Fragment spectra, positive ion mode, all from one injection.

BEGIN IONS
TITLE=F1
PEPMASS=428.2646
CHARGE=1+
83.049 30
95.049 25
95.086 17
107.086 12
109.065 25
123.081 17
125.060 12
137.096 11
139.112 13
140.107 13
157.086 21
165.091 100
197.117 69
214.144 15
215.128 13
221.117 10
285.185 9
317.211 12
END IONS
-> Likely formula C22H37NO7 ([M+H]+, ion C22H38NO7+). Elutes at 7.6 min.
Annotated peaks: m/z 83.049 C5H7O+; m/z 95.049 C6H7O+; m/z 95.086 C7H11+; m/z 107.086 C8H11+; m/z 109.065 C7H9O+; m/z 125.060 C7H9O2+; m/z 137.096 C9H13O+; m/z 139.112 C9H15O+; m/z 140.107 C8H14NO+; m/z 157.086 C8H13O3+; m/z 165.091 C10H13O2+; m/z 197.117 C11H17O3+; m/z 214.144 C11H20NO3+; m/z 215.128 C11H19O4+; m/z 221.117 C13H17O3+; m/z 285.185 C19H25O2+; m/z 317.211 C20H29O3+

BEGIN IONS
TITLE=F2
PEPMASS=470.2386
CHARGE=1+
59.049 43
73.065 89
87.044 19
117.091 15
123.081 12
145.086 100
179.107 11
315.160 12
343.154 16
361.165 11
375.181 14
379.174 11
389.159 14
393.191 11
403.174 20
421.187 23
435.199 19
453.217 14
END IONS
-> Likely formula C23H32O9 ([M+NH4]+, ion C23H36NO9+). Elutes at 7.7 min.
Annotated peaks: m/z 59.049 C3H7O+; m/z 73.065 C4H9O+; m/z 87.044 C4H7O2+; m/z 117.091 C6H13O2+; m/z 145.086 C7H13O3+; m/z 179.107 C11H15O2+; m/z 343.154 C20H23O5+; m/z 361.165 C20H25O6+; m/z 375.181 C21H27O6+ (C2H9NO3 lost); m/z 379.174 C20H27O7+ (C3H9NO2 lost); m/z 389.159 C21H25O7+ (C2H11NO2 lost); m/z 393.191 C21H29O7+ (C2H7NO2 lost); m/z 421.187 C22H29O8+ (CH7NO lost)

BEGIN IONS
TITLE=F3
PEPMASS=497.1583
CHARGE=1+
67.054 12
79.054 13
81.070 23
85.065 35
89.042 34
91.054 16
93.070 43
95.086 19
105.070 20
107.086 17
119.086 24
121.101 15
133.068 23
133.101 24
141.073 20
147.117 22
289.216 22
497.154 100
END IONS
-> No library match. Formula: undetermined. By mass alone: 147.117 C11H15+, 133.101 C10H13+, 121.101 C9H13+, 119.086 C9H11+, 107.086 C8H11+, 105.070 C8H9+, 95.086 C7H11+, 93.070 C7H9+, 91.054 C7H7+, 85.065 C5H9O+, 81.070 C6H9+, 79.054 C6H7+, 67.054 C5H7+. Elutes at 7.8 min.

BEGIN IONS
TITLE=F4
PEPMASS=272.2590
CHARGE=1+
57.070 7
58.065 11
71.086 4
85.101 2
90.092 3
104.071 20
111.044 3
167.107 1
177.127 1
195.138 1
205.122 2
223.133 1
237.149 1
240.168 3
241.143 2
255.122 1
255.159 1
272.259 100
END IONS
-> [M+H]+ of C16H33NO2; probably 2-(Dodecyldimethylammonio)acetate, CCCCCCCCCCCC[N+](C)(C)CC(=O)[O-] or a near isomer. Likely class: Carboxylic acids and derivatives. Elutes at 7.9 min.
Possible structures for C16H33NO2 [M+H]+ (probability): 0.80 2-(Dodecyldimethylammonio)acetate, CCCCCCCCCCCC[N+](C)(C)CC(=O)[O-]; 0.20 none of these
Annotated peaks: m/z 57.070 C4H9+; m/z 58.065 C3H8N+; m/z 71.086 C5H11+; m/z 85.101 C6H13+; m/z 90.092 C4H12NO+; m/z 104.071 C4H10NO2+; m/z 272.259 precursor

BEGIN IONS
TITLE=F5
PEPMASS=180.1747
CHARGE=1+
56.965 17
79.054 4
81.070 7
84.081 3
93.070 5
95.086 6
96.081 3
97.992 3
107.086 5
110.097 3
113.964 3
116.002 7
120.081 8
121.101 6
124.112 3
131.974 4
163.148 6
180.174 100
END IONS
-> Tentative composition C12H22N+. Possibly formed in the source. Elutes at 8.0 min.
Annotated peaks: m/z 79.054 C6H7+; m/z 81.070 C6H9+ (C6H13N lost); m/z 84.081 C5H10N+ (C7H12 lost); m/z 93.070 C7H9+ (C5H13N lost); m/z 95.086 C7H11+ (C5H11N lost); m/z 96.081 C6H10N+ (C6H12 lost); m/z 107.086 C8H11+ (C4H11N lost); m/z 110.097 C7H12N+ (C5H10 lost); m/z 121.101 C9H13+ (C3H9N lost); m/z 124.112 C8H14N+ (C4H8 lost); m/z 163.148 C12H19+ (NH3 lost); m/z 180.174 precursor

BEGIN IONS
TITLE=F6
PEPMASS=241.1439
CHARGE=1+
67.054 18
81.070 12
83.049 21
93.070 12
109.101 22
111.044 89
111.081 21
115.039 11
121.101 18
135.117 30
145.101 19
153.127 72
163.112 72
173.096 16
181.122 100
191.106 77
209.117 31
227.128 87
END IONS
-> Likely formula C13H20O4 ([M+H]+, ion C13H21O4+). Elutes at 8.1 min.
Possible structures for C13H20O4 [M+H]+ (probability): 0.09 methyl 7-(3-hydroxy-5-oxocyclopenten-1-yl)heptanoate, COC(=O)CCCCCCC1=CC(O)CC1=O; 0.09 methyl 7-(2,5-dioxocyclopentyl)heptanoate, COC(=O)CCCCCCC1C(=O)CCC1=O; 0.04 methyl 7-(2-methyl-5-oxo-2H-furan-4-yl)heptanoate, COC(=O)CCCCCCC1=CC(C)OC1=O; 0.04 methyl 7-(4-hydroxy-5-oxocyclopenten-1-yl)heptanoate, COC(=O)CCCCCCC1=CCC(O)C1=O; 0.74 none of these
Annotated peaks: m/z 67.054 C5H7+; m/z 81.070 C6H9+; m/z 83.049 C5H7O+; m/z 93.070 C7H9+; m/z 109.101 C8H13+; m/z 111.044 C6H7O2+; m/z 111.081 C7H11O+; m/z 115.039 C5H7O3+; m/z 121.101 C9H13+; m/z 135.117 C10H15+; m/z 145.101 C11H13+ (C2H8O4 lost); m/z 153.127 C10H17O+ (C3H4O3 lost); m/z 163.112 C11H15O+ (C2H6O3 lost); m/z 173.096 C12H13O+ (CH8O3 lost); m/z 181.122 C11H17O2+ (C2H4O2 lost); m/z 191.106 C12H15O2+ (CH6O2 lost); m/z 209.117 C12H17O3+ (CH4O lost); m/z 227.128 C12H19O4+ (CH2 lost)

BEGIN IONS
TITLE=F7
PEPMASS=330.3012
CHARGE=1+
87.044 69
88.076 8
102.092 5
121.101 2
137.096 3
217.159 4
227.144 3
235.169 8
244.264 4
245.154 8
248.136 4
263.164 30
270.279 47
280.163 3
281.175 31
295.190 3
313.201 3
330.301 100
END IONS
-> Tentative composition C19H40NO3+. Elutes at 8.1 min.
Annotated peaks: m/z 87.044 C4H7O2+; m/z 88.076 C4H10NO+; m/z 102.092 C5H12NO+; m/z 244.264 C15H34NO+ (C4H6O2 lost); m/z 270.279 C17H36NO+ (C2H4O2 lost); m/z 330.301 precursor

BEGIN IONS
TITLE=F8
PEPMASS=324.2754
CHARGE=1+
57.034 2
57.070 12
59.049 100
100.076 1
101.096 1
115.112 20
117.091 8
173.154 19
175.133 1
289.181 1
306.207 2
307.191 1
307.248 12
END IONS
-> Likely formula C16H34O5 ([M+NH4]+, ion C16H38NO5+). Likely class: Organooxygen compounds. Elutes at 8.2 min.
Possible structures for C16H34O5 [M+NH4]+ (probability): 0.30 CCCCOCC(C)OCC(C)OCC(C)OCC(C)O; 0.21 3-[3-[3-(3-butoxypropoxy)propoxy]propoxy]propan-1-ol, CCCCOCCCOCCCOCCCOCCCO; 0.07 2-[2-[2-(2-butoxypropoxy)propoxy]propoxy]propan-1-ol, CCCCOC(C)COC(C)COC(C)COC(C)CO; 0.42 none of these
Annotated peaks: m/z 57.070 C4H9+; m/z 59.049 C3H7O+; m/z 115.112 C7H15O+; m/z 117.091 C6H13O2+; m/z 173.154 C10H21O2+; m/z 307.248 C16H35O5+ (NH3 lost)

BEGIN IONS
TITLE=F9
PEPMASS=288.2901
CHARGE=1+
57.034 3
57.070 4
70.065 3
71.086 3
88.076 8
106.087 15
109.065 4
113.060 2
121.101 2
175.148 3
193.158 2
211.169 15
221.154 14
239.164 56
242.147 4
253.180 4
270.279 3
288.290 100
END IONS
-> Ion formula C17H38NO2+; adduct and structure open. Elutes at 8.4 min.

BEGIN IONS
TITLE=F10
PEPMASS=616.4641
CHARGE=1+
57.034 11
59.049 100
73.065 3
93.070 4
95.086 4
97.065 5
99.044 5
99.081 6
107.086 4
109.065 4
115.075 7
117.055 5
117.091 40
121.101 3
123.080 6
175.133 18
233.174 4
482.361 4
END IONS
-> Likely PPG (10), CC(O)COC(C)COC(C)COC(C)COC(C)COC(C)COC(C)COC(C)COC(C)COC(C)CO (C30H62O11, [M+NH4]+). Likely class: Organooxygen compounds. Elutes at 8.4 min.
Possible structures for C30H62O11 [M+NH4]+ (probability): 0.77 PPG (10), CC(O)COC(C)COC(C)COC(C)COC(C)COC(C)COC(C)COC(C)COC(C)COC(C)CO; 0.06 CC(O)COC(C)COC(C)COC(C)COC(C)COCC(C)OCC(C)OCC(C)OCC(C)OCC(C)O; 0.17 none of these
Annotated peaks: m/z 57.034 C3H5O+; m/z 59.049 C3H7O+; m/z 97.065 C6H9O+; m/z 99.044 C5H7O2+; m/z 99.081 C6H11O+; m/z 107.086 C8H11+; m/z 109.065 C7H9O+; m/z 115.075 C6H11O2+; m/z 117.055 C5H9O3+; m/z 117.091 C6H13O2+; m/z 175.133 C9H19O3+; m/z 233.174 C12H25O4+

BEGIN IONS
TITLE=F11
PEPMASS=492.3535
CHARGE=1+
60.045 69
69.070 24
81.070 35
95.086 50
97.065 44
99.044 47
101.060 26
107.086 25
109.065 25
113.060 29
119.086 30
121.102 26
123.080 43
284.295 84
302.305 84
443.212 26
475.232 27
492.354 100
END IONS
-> Tentative composition C25H50NO8+. Elutes at 8.4 min.
Annotated peaks: m/z 60.045 C2H6NO+; m/z 69.070 C5H9+; m/z 81.070 C6H9+; m/z 95.086 C7H11+; m/z 97.065 C6H9O+; m/z 99.044 C5H7O2+; m/z 101.060 C5H9O2+; m/z 107.086 C8H11+; m/z 109.065 C7H9O+; m/z 113.060 C6H9O2+; m/z 119.086 C9H11+; m/z 121.102 C9H13+; m/z 284.295 C18H38NO+; m/z 302.305 C18H40NO2+; m/z 492.354 precursor

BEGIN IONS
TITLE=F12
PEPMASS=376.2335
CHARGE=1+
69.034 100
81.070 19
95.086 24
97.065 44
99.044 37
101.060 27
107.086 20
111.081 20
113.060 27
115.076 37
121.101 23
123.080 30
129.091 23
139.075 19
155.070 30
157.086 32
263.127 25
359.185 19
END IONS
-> Tentative composition C18H34NO7+. Elutes at 8.5 min.
Annotated peaks: m/z 69.034 C4H5O+; m/z 81.070 C6H9+; m/z 95.086 C7H11+; m/z 97.065 C6H9O+; m/z 99.044 C5H7O2+; m/z 101.060 C5H9O2+; m/z 107.086 C8H11+; m/z 111.081 C7H11O+; m/z 113.060 C6H9O2+; m/z 115.076 C6H11O2+; m/z 121.101 C9H13+; m/z 129.091 C7H13O2+; m/z 139.075 C8H11O2+; m/z 155.070 C8H11O3+; m/z 157.086 C8H13O3+

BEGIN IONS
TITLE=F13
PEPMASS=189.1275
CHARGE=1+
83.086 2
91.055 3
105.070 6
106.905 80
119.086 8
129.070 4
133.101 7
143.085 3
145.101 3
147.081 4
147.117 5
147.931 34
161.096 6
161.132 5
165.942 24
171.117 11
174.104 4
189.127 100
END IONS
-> Tentative composition C13H17O+. Elutes at 8.5 min.

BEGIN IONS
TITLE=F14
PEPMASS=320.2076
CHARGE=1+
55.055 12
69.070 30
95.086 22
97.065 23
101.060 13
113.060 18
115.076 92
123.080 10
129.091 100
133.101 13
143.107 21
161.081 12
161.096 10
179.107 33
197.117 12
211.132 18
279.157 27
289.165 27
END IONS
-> Likely formula C15H26O6 ([M+NH4]+, ion C15H30NO6+). Elutes at 8.5 min.
Annotated peaks: m/z 55.055 C4H7+; m/z 69.070 C5H9+; m/z 95.086 C7H11+; m/z 97.065 C6H9O+; m/z 101.060 C5H9O2+; m/z 113.060 C6H9O2+; m/z 115.076 C6H11O2+; m/z 129.091 C7H13O2+; m/z 133.101 C10H13+; m/z 143.107 C8H15O2+; m/z 161.081 C7H13O4+; m/z 161.096 C11H13O+; m/z 211.132 C12H19O3+; m/z 289.165 C14H25O6+ (CH5N lost)

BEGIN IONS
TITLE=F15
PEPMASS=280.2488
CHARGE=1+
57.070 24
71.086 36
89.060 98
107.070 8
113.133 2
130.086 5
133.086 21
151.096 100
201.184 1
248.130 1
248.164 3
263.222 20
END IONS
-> Tentatively 2-[2-(2-octoxyethoxy)ethoxy]ethanol, CCCCCCCCOCCOCCOCCO (C14H30O4, [M+NH4]+). Likely class: Organooxygen compounds. Elutes at 8.5 min.
Possible structures for C14H30O4 [M+NH4]+ (probability): 0.58 2-[2-(2-octoxyethoxy)ethoxy]ethanol, CCCCCCCCOCCOCCOCCO; 0.03 2-[2-[2-(2-ethylhexoxy)ethoxy]ethoxy]ethanol, CCCCC(CC)COCCOCCOCCO; 0.39 none of these
Annotated peaks: m/z 57.070 C4H9+; m/z 71.086 C5H11+; m/z 107.070 C4H11O3+; m/z 151.096 C6H15O4+; m/z 263.222 C14H31O4+ (NH3 lost)

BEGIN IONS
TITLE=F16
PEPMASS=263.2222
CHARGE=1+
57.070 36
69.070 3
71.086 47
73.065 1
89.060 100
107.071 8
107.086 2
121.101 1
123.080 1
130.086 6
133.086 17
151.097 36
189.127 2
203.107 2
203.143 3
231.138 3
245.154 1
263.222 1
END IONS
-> Likely 2-[2-(2-octoxyethoxy)ethoxy]ethanol, CCCCCCCCOCCOCCOCCO (C14H30O4, [M+H]+). Likely class: Organooxygen compounds. Elutes at 8.5 min.
Possible structures for C14H30O4 [M+H]+ (probability): 0.70 2-[2-(2-octoxyethoxy)ethoxy]ethanol, CCCCCCCCOCCOCCOCCO; 0.04 2-[2-[2-(2-ethylhexoxy)ethoxy]ethoxy]ethanol, CCCCC(CC)COCCOCCOCCO; 0.26 none of these
Annotated peaks: m/z 57.070 C4H9+ from *CCCC; m/z 71.086 C5H11+ from *CCCCC; m/z 107.071 C4H11O3+ from *OCCOCCO; m/z 151.097 C6H15O4+ from *OCCOCCOCCO; m/z 263.222 precursor

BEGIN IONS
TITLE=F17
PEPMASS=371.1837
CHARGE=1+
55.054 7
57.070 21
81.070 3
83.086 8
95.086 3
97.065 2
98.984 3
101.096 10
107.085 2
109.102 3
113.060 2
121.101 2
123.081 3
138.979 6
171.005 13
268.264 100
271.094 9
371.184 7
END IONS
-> Tentative composition C15H32O8P+. Some main peaks are unassigned, so the spectrum may be mixed. Elutes at 8.6 min.

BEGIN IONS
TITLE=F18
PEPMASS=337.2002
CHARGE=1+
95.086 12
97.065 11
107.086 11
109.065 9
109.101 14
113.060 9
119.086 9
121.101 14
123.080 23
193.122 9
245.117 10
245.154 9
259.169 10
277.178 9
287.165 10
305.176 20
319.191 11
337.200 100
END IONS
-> Tentative composition C19H29O5+. A better scan would help confirm this. Elutes at 8.6 min.
Annotated peaks: m/z 95.086 C7H11+; m/z 97.065 C6H9O+; m/z 107.086 C8H11+; m/z 109.065 C7H9O+; m/z 109.101 C8H13+; m/z 113.060 C6H9O2+; m/z 119.086 C9H11+; m/z 121.101 C9H13+; m/z 193.122 C12H17O2+; m/z 245.154 C16H21O2+ (C3H8O3 lost); m/z 259.169 C17H23O2+ (C2H6O3 lost); m/z 287.165 C18H23O3+ (CH6O2 lost); m/z 305.176 C18H25O4+ (CH4O lost); m/z 319.191 C19H27O4+ (H2O lost); m/z 337.200 precursor

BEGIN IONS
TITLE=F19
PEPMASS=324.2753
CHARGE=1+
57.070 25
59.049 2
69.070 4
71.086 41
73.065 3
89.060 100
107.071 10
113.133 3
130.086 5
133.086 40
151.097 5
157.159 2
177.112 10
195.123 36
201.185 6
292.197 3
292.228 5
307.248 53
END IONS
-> Tentatively CCCCCCCCOCCOCCOCCOCCO (C16H34O5, [M+NH4]+). Likely class: Organooxygen compounds. Elutes at 8.6 min.
Possible structures for C16H34O5 [M+NH4]+ (probability): 0.64 CCCCCCCCOCCOCCOCCOCCO; 0.36 none of these
Annotated peaks: m/z 57.070 C4H9+; m/z 69.070 C5H9+; m/z 71.086 C5H11+; m/z 89.060 C4H9O2+; m/z 107.071 C4H11O3+; m/z 133.086 C6H13O3+; m/z 151.097 C6H15O4+; m/z 177.112 C8H17O4+; m/z 195.123 C8H19O5+; m/z 307.248 C16H35O5+ (NH3 lost)

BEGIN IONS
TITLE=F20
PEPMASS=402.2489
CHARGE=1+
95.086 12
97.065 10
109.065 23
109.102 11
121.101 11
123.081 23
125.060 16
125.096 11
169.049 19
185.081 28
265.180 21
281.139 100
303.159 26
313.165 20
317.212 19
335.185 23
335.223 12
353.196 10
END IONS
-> Likely formula C20H32O7 ([M+NH4]+, ion C20H36NO7+). Elutes at 8.8 min.
Annotated peaks: m/z 95.086 C7H11+; m/z 97.065 C6H9O+; m/z 109.065 C7H9O+; m/z 109.102 C8H13+; m/z 121.101 C9H13+; m/z 125.060 C7H9O2+; m/z 125.096 C8H13O+; m/z 169.049 C8H9O4+; m/z 185.081 C9H13O4+; m/z 265.180 C16H25O3+; m/z 303.159 C18H23O4+ (C2H13NO3 lost); m/z 313.165 C16H25O6+ (C4H11NO lost); m/z 335.185 C19H27O5+ (CH9NO2 lost); m/z 353.196 C19H29O6+ (CH7NO lost)

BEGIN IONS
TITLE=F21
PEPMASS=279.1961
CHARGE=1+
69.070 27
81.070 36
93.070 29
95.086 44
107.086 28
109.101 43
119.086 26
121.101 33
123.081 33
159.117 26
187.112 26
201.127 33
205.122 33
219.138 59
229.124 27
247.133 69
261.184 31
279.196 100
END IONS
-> Ion formula C17H27O3+; adduct and structure open. Elutes at 8.8 min.
Annotated peaks: m/z 69.070 C5H9+; m/z 81.070 C6H9+; m/z 93.070 C7H9+; m/z 95.086 C7H11+; m/z 107.086 C8H11+; m/z 109.101 C8H13+; m/z 119.086 C9H11+; m/z 121.101 C9H13+; m/z 159.117 C12H15+; m/z 201.127 C14H17O+ (C3H10O2 lost); m/z 205.122 C13H17O2+ (C4H10O lost); m/z 219.138 C14H19O2+ (C3H8O lost); m/z 279.196 precursor

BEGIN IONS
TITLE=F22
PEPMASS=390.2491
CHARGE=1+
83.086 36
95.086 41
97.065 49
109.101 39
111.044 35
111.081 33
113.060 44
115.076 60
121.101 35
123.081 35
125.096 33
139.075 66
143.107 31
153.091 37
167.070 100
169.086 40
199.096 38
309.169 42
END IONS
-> Tentative composition C19H36NO7+. Elutes at 8.8 min.
Annotated peaks: m/z 83.086 C6H11+; m/z 95.086 C7H11+; m/z 97.065 C6H9O+; m/z 109.101 C8H13+; m/z 111.044 C6H7O2+; m/z 111.081 C7H11O+; m/z 113.060 C6H9O2+; m/z 115.076 C6H11O2+; m/z 121.101 C9H13+; m/z 125.096 C8H13O+; m/z 139.075 C8H11O2+; m/z 143.107 C8H15O2+; m/z 153.091 C9H13O2+; m/z 167.070 C9H11O3+; m/z 169.086 C9H13O3+; m/z 199.096 C10H15O4+; m/z 309.169 C17H25O5+ (C2H11NO2 lost)

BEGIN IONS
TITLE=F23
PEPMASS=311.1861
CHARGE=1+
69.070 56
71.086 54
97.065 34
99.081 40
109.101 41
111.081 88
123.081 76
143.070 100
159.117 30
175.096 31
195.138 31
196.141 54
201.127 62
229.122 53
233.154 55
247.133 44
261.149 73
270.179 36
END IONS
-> Likely formula C17H26O5 ([M+H]+, ion C17H27O5+). Elutes at 8.8 min.
Annotated peaks: m/z 69.070 C5H9+; m/z 71.086 C5H11+; m/z 97.065 C6H9O+; m/z 99.081 C6H11O+; m/z 109.101 C8H13+; m/z 111.081 C7H11O+; m/z 143.070 C7H11O3+; m/z 159.117 C12H15+; m/z 175.096 C8H15O4+; m/z 195.138 C12H19O2+; m/z 201.127 C14H17O+; m/z 229.122 C15H17O2+ (C2H10O3 lost); m/z 233.154 C15H21O2+ (C2H6O3 lost); m/z 247.133 C15H19O3+ (C2H8O2 lost); m/z 261.149 C16H21O3+ (CH6O2 lost)

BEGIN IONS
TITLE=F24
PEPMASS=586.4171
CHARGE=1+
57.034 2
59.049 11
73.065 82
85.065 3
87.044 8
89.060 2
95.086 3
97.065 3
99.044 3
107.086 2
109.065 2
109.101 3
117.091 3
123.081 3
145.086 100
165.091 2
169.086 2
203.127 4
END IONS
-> Likely formula C28H56O11 ([M+NH4]+, ion C28H60NO11+). Elutes at 8.8 min.
Annotated peaks: m/z 59.049 C3H7O+; m/z 73.065 C4H9O+; m/z 87.044 C4H7O2+; m/z 145.086 C7H13O3+

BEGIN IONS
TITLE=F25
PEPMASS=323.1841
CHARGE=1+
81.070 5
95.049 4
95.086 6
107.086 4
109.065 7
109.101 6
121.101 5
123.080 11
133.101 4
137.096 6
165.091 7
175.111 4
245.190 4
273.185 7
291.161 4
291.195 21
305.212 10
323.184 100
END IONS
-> Likely formula C16H28O5 ([M+Na]+, ion C16H28NaO5+). This ion alone may not settle the call. Elutes at 8.9 min.
Annotated peaks: m/z 81.070 C6H9+; m/z 95.049 C6H7O+; m/z 95.086 C7H11+; m/z 107.086 C8H11+; m/z 109.065 C7H9O+; m/z 109.101 C8H13+; m/z 121.101 C9H13+; m/z 133.101 C10H13+; m/z 137.096 C9H13O+; m/z 165.091 C10H13O2+; m/z 175.111 C12H15O+; m/z 323.184 precursor

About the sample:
Listed for the study as a whole: environmental samples, Synechococcus
MS platform: Q Exactive
Study design: An interlaboratory ring trial of non-targeted LC-MS/MS for dissolved organic matter. Seawater DOM extract was mixed with different proportions of Synechococcus algal extract and compared with an algae-only sample and a process blank with standards.
Sample metadata: method: positive mode, Q Exactive, MS2 DDA; material: marine DOM extract with 15 ug/mL algae extract added
Study: DOM LCMS Interlab Ring Trial - Lab 2
Tags: Interlab DOM LCMS ring trial
